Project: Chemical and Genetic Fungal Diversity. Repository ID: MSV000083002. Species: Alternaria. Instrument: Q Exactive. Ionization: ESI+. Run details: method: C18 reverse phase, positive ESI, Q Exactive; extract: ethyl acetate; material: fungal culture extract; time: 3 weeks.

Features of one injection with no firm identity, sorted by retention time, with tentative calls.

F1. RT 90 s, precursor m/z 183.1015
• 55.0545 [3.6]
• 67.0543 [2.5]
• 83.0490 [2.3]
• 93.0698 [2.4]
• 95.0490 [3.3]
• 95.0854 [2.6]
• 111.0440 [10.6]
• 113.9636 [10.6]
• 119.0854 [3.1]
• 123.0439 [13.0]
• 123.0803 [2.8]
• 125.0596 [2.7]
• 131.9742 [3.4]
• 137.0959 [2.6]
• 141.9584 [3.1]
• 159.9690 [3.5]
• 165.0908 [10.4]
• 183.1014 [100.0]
Losses from the precursor: H2O to 165.0908, CH2O2 to 137.0959, C2H4O2 to 123.0803, CH2O2 + H2O to 119.0854. Likely formula C10H14O3 ([M+H]+, ion C10H15O3+). (p = 0.87)

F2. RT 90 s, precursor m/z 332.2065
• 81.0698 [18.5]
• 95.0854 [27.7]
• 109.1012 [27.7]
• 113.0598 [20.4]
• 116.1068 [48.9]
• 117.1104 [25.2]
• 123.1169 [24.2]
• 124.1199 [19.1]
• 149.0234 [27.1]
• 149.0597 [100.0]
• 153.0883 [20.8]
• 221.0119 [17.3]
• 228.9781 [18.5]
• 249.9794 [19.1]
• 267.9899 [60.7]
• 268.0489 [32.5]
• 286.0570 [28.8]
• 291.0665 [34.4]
Best ion formula, uncertain: C16H30NO6+. A better scan would help confirm this. (p = 0.76)

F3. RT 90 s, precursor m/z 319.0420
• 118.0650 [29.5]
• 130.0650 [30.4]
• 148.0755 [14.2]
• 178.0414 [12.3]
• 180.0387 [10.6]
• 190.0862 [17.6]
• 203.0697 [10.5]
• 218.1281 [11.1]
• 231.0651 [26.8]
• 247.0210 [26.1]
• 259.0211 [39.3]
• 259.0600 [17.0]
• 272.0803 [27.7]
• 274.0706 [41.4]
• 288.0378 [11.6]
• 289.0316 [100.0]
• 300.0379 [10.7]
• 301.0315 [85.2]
Reads as metal adduct ion. (p = 0.62)

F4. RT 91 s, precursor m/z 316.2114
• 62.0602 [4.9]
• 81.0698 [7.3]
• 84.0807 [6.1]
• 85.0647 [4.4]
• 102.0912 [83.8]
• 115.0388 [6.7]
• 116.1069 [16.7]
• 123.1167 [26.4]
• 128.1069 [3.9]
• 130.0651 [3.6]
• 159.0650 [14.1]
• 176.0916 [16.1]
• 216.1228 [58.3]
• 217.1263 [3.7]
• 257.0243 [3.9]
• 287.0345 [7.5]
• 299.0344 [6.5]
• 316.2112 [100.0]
Tentatively COC(=O)CCC(=O)OCCN1C(C)(C)CC(O)CC1(C)C or a related isomer (C16H29NO5, [M+H]+). (p = 0.52).
Possible structures for C16H29NO5 [M+H]+ (probability): 16% COC(=O)CCC(=O)OCCN1C(C)(C)CC(O)CC1(C)C; 6% C=C(CC(=O)OC)OOCCN1C(C)(C)CC(O)CC1(C)C; 5% COC(=O)CCC(=O)OCCN1C(C)(C)CCC(O)C1(C)C; 3% COC(=O)CCC(=O)OC1CC(C)(C)N(CCO)C(C)(C)C1 (in silico); 70% other

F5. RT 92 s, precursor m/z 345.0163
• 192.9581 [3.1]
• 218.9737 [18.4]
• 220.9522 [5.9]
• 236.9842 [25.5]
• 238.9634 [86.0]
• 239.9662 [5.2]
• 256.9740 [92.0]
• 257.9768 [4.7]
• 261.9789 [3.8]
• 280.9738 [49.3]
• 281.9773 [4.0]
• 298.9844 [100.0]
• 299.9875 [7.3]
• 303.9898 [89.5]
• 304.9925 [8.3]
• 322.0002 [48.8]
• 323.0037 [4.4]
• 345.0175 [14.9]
Reads as inorganic or metal-containing ion. (p = 0.80)

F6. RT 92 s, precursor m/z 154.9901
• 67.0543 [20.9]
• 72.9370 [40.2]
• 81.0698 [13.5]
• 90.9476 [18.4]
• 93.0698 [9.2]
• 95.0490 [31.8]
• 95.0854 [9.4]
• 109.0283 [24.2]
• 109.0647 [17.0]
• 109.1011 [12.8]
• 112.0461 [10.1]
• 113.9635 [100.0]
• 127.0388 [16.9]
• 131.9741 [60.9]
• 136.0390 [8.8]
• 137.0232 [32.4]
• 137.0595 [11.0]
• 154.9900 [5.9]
Probably not a sample metabolite as such: iron adduct ion, FeC4H7N2O+. (p = 0.93)

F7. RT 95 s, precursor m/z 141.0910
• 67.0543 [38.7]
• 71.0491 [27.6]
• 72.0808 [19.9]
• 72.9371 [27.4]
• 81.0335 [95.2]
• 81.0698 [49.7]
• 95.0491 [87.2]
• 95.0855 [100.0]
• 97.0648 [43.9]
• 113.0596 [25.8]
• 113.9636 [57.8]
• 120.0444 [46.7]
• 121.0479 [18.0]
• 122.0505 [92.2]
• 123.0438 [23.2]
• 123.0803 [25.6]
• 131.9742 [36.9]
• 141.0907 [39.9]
Losses from the precursor: C2H4 to 113.0596, CH2O2 to 95.0855, C2H6O to 95.0491, C2H4O2 to 81.0698. By mass alone: 97.0648 C6H9O+, 95.0855 C7H11+, 95.0491 C6H7O+, 81.0698 C6H9+, 81.0335 C5H5O+.

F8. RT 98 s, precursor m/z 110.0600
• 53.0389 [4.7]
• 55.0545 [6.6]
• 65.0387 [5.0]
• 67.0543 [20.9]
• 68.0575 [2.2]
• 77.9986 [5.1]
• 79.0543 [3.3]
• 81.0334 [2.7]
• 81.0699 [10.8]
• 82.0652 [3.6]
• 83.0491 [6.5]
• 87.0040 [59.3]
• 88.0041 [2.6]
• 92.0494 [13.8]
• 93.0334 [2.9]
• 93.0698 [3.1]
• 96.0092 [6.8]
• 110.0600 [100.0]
Losses from the precursor: H2O to 92.0494, HCN to 83.0491, HNCO to 67.0543. Composition C6H8NO+; not identified further. May be an in-source fragment.

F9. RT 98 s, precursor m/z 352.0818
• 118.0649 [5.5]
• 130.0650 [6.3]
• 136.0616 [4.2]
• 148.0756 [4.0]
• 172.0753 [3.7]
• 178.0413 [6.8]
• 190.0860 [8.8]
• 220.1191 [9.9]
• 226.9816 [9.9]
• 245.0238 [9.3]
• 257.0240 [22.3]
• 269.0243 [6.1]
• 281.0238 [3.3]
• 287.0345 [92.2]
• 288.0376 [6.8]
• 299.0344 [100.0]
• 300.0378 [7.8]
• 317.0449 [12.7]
Losses from the precursor: H2O + NH3 to 317.0449. [M+NH4]+ of C13H16Cl2N2O4; best candidate, uncertain: CC(=O)Nc1ccc(C(O)C(CO)NC(=O)C(Cl)Cl)cc1. (p = 0.67).
Possible structures for C13H16Cl2N2O4 [M+NH4]+ (probability): 67% CC(=O)Nc1ccc(C(O)C(CO)NC(=O)C(Cl)Cl)cc1; 3% CC(=O)Nc1cccc(C(O)C(CO)NC(=O)C(Cl)Cl)c1 (in silico); 30% other

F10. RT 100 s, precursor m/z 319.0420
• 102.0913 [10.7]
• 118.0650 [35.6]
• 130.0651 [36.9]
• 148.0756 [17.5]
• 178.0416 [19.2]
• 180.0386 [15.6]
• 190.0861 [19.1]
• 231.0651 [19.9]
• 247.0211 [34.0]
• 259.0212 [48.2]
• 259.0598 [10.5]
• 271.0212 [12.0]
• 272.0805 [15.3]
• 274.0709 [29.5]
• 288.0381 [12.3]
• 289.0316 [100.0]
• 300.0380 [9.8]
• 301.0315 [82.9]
Reads as metal adduct ion. (p = 0.62)

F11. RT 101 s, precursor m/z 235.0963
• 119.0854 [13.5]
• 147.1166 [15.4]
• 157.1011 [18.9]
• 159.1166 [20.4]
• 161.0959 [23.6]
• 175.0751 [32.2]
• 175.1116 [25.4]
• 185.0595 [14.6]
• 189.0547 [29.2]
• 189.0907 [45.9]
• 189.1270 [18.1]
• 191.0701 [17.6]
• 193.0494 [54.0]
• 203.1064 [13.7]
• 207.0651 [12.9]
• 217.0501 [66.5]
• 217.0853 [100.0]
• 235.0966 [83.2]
Losses from the precursor: H2O to 217.0853, C3H6 to 193.0494, CH2O2 to 189.0907, C2H4O2 to 175.0751. Likely formula C13H14O4 ([M+H]+, ion C13H15O4+). (p = 0.78)

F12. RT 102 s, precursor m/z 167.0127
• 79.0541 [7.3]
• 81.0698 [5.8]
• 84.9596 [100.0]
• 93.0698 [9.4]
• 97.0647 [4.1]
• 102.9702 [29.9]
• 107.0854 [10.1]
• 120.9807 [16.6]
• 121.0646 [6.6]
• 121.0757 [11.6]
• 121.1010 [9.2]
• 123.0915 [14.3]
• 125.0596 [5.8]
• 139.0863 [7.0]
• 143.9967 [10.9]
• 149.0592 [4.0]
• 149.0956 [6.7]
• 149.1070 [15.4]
Reads as inorganic or metal-containing ion. A better scan would help confirm this. (p = 0.78)

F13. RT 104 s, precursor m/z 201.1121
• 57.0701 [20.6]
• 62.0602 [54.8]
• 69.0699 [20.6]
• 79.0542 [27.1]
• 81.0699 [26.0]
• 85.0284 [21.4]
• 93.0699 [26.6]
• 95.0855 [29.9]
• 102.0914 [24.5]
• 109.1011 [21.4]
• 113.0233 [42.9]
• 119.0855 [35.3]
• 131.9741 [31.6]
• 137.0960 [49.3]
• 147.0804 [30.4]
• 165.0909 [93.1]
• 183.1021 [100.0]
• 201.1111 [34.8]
Losses from the precursor: H2O to 183.1021, 2 H2O to 165.0909, 3 H2O to 147.0804, CH2O2 + H2O to 137.0960. Likely formula C10H16O4 ([M+H]+, ion C10H17O4+). (p = 0.86)

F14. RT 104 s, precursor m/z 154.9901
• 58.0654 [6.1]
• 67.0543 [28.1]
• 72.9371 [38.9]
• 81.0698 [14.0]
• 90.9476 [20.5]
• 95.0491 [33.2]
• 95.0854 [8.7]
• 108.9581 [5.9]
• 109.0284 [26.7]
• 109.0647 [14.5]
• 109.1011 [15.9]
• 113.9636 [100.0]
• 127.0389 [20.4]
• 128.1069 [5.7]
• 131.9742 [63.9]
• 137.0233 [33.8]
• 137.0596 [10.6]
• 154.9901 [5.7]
Probably not a sample metabolite as such: iron adduct ion, FeC4H7N2O+. (p = 0.93)

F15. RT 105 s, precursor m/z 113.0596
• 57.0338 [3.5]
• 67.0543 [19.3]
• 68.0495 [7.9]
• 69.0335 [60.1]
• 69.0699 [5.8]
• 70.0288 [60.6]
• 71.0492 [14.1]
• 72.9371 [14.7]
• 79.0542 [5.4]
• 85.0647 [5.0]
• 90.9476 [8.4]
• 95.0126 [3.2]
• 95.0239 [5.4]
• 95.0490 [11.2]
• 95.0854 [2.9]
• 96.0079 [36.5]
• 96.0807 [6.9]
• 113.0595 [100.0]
Losses from the precursor: H2O to 95.0490, C2H2O to 71.0492, CH2O2 to 67.0543. Composition C6H9O2+; not identified further.

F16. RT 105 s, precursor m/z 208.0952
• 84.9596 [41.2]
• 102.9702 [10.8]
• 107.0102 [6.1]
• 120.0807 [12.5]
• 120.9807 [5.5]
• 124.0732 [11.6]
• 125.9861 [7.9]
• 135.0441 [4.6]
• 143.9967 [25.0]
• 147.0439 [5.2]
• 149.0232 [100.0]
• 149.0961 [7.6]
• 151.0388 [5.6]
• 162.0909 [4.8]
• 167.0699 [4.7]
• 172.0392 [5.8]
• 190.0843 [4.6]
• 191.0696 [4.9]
By mass alone: 149.0961 C10H13O+, 120.0807 C8H10N+.

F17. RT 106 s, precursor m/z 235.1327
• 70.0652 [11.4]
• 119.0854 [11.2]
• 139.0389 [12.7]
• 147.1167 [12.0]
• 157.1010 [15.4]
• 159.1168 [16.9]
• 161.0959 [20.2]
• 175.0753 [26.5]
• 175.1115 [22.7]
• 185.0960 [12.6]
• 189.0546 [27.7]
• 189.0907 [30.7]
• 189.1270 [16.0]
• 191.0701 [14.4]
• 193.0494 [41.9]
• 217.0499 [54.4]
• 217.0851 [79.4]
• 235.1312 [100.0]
Losses from the precursor: CH2O2 to 189.1270, C2H6O to 189.0907, C2H4O2 to 175.1115. By mass alone: 159.1168 C12H15+, 157.1010 C12H13+, 147.1167 C11H15+, 139.0389 C7H7O3+, 70.0652 C4H8N+.

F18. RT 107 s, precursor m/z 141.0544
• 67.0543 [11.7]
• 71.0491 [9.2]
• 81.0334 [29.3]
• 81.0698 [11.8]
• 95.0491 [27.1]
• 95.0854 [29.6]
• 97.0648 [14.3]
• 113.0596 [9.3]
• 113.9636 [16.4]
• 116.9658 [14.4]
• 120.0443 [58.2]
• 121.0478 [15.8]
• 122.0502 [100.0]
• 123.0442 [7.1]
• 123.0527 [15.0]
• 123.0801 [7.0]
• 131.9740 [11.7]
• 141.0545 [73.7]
Losses from the precursor: CO2 to 97.0648, CH2O2 to 95.0491, C2H4O2 to 81.0334, C2H2O3 to 67.0543. Best ion formula, uncertain: C7H9O3+. Some main peaks are unassigned, so the spectrum may be mixed.

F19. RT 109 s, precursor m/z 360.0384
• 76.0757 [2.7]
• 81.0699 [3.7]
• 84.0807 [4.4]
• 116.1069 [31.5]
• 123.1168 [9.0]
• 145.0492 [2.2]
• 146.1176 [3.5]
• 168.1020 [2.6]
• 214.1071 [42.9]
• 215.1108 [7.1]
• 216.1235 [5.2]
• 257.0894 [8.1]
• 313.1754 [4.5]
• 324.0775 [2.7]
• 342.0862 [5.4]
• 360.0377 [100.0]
By mass alone: 146.1176 C7H16NO2+, 123.1168 C9H15+, 116.1069 C6H14NO+, 84.0807 C5H10N+, 81.0699 C6H9+.

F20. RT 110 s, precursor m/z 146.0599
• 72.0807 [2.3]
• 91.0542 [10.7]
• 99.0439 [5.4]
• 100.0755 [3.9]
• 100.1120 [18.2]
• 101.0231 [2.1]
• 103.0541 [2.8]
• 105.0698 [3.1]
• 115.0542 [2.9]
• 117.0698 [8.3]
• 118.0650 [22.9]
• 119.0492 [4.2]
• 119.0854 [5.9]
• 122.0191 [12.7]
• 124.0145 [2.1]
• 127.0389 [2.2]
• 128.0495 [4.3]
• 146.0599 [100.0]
Losses from the precursor: H2O to 128.0495, HCN to 119.0492, CO to 118.0650, HNCO to 103.0541. Best ion formula, uncertain: C9H8NO+.

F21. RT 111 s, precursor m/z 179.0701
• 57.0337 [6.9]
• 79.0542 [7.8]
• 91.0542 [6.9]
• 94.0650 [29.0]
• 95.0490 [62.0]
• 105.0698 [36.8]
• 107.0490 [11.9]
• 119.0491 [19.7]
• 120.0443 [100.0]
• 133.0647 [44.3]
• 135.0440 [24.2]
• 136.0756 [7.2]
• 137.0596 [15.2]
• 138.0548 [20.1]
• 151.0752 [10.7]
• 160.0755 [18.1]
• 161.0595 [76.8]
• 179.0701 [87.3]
Losses from the precursor: H2O to 161.0595, CH2O2 to 133.0647, C2H4O2 to 119.0491, C2H2O3 to 105.0698. Likely formula C10H10O3 ([M+H]+, ion C10H11O3+). (p = 0.78)

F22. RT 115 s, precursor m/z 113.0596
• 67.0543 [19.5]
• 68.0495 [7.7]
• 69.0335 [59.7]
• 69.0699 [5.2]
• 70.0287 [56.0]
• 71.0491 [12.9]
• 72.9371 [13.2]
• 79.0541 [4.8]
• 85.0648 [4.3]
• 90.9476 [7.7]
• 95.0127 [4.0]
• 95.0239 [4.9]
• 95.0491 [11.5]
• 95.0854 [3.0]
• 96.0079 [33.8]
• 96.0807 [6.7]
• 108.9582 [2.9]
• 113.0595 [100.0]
Losses from the precursor: H2O to 95.0491, C2H2O to 71.0491, CH2O2 to 67.0543. Composition C6H9O2+; not identified further.

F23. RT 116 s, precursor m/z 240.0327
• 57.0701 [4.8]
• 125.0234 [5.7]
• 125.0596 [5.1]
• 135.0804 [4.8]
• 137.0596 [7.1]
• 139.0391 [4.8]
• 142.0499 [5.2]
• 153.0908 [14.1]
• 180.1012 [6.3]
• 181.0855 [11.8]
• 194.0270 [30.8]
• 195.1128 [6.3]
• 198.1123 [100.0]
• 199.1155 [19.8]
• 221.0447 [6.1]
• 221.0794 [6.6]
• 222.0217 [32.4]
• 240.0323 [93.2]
Losses from the precursor: H2O to 222.0217, CH2O2 to 194.0270. By mass alone: 142.0499 C6H8NO3+, 137.0596 C8H9O2+, 125.0596 C7H9O2+, 125.0234 C6H5O3+.

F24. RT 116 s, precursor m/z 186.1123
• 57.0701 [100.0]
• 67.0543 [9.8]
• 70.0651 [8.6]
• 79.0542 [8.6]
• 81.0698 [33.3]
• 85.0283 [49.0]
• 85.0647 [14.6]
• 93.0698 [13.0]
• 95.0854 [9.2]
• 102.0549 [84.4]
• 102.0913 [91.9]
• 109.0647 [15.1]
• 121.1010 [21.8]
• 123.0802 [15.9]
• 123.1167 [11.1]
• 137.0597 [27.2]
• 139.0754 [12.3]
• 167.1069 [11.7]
Losses from the precursor: C5H7NO3 to 57.0701. Likely formula C9H15NO3 ([M+H]+, ion C9H16NO3+). (p = 0.82).
Possible structures for C9H15NO3 [M+H]+ (probability): 7% CC(=O)CC(=O)NC(=O)CC(C)C (in silico); 6% 2-methyl-N-(3-oxobutanoyl)butanamide, CCC(C)C(=O)NC(=O)CC(C)=O; 4% N-(3-oxobutanoyl)pentanamide, CCCCC(=O)NC(=O)CC(C)=O; 83% other

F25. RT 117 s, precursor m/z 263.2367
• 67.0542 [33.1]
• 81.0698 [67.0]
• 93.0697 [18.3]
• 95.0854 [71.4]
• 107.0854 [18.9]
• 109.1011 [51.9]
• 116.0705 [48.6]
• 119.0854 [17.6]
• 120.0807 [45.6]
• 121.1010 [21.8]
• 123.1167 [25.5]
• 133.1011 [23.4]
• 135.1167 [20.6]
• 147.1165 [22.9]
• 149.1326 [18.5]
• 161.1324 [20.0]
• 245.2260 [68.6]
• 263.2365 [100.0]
Losses from the precursor: H2O to 245.2260. By mass alone: 123.1167 C9H15+, 109.1011 C8H13+, 95.0854 C7H11+, 81.0698 C6H9+, 67.0542 C5H7+.
